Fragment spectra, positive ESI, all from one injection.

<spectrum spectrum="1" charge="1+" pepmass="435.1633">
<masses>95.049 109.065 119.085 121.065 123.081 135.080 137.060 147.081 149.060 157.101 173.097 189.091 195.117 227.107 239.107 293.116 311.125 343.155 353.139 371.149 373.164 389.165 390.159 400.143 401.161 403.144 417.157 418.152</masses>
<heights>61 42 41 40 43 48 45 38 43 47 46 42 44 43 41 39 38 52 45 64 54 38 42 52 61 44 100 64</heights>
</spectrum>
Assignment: By mass alone: 157.101 C12H13+, 119.085 C9H11+. No formula scored well. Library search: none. Retention 291 s.

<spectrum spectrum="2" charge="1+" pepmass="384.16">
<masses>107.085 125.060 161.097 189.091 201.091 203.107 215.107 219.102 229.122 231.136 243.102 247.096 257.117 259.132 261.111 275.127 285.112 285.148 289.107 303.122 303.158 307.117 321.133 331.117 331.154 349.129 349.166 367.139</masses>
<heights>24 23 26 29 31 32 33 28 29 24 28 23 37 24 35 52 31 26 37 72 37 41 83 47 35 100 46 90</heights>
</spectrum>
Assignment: Probably not a sample metabolite as such: calcium adduct ion, CaC13H32N2O6S+. This scan alone may not settle the call. Retention 290 s.

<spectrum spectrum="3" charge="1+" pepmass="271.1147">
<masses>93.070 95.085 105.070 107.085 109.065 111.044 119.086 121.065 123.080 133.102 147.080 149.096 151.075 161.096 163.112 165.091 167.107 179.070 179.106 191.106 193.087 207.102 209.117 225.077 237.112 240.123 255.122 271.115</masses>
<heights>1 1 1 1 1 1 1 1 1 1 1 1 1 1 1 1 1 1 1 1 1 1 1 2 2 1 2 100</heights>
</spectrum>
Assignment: By mass alone: 133.102 C10H13+, 119.086 C9H11+, 93.070 C7H9+. No formula scored well. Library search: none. Retention 291 s.

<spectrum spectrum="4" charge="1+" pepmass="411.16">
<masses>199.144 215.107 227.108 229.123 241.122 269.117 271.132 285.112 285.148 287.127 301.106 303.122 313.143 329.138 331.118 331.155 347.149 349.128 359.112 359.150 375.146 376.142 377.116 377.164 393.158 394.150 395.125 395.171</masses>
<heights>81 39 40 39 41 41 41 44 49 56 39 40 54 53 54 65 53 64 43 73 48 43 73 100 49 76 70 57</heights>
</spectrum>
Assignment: Probably not a sample metabolite as such: calcium adduct ion, CaC15H33NO7S+. Retention 285 s.

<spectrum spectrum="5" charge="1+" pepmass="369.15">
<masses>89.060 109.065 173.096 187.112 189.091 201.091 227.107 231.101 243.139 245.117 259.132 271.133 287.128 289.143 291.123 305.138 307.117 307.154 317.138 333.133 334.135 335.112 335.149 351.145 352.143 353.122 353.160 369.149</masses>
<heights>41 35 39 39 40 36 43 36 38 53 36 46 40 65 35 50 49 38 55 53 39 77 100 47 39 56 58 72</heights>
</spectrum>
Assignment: Reads as metal adduct ion. Retention 290 s.

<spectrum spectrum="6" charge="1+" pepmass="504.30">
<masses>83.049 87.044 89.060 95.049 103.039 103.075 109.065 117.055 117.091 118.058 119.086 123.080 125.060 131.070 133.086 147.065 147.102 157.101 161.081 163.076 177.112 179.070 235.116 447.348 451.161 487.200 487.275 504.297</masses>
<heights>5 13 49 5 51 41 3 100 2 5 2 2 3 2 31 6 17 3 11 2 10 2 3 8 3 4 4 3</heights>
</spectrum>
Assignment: By mass alone: 117.055 C5H9O3+, 103.039 C4H7O3+, 89.060 C4H9O2+. Possible markers: 89.060 (polyethylene glycol unit). No formula scored well. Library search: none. Retention 289 s.

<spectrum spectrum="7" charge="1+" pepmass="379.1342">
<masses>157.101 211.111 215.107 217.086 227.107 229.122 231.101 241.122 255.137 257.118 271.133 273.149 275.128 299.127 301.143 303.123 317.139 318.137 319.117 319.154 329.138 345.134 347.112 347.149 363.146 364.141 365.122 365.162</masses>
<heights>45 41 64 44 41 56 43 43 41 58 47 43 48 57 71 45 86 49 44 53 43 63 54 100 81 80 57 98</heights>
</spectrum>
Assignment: Probably not a sample metabolite as such: calcium adduct ion, CaC14H29NO6S+. Retention 290 s.

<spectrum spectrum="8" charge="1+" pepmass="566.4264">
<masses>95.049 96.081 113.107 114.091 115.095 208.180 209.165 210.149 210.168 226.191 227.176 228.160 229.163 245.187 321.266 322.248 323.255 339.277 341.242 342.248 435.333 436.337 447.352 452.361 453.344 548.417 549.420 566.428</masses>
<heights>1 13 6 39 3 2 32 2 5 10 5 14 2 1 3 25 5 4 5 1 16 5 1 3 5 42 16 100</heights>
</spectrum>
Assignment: By mass alone: 113.107 C6H13N2+, 96.081 C6H10N+. No formula scored well. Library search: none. Retention 288 s.

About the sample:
Source given for the study: environmental samples
Instrument: Q Exactive
Preparation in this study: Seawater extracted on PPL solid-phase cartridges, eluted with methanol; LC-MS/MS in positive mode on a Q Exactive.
Method: positive mode
Extract: PPL solid-phase extraction
Material: seawater dissolved organic matter
Study: Marine DOM Hawaii K-Bay Survey
Tags: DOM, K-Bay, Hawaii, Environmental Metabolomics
